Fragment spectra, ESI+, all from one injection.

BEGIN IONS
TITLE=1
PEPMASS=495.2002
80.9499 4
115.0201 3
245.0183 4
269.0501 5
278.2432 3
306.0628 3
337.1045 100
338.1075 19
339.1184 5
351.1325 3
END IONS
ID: No confident formula. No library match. It comes off at 68 s.

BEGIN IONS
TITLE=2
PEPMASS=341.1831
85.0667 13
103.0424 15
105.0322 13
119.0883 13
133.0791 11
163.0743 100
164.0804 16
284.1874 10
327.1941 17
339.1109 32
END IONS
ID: No confident formula. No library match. It comes off at 128 s.

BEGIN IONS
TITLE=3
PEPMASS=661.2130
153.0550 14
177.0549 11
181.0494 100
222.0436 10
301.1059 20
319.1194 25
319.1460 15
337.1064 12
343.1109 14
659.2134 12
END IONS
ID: Neutral losses: C12H20O10 to 337.1064. Low-mass fragments fit 153.0550 C8H9O3+. No confident formula. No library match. It comes off at 182 s.

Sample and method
Species: Homo sapiens
Instrument: maXis
Study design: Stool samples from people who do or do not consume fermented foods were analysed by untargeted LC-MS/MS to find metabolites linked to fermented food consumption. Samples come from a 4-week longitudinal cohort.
Material: feces
Data set: Danone fermentation study
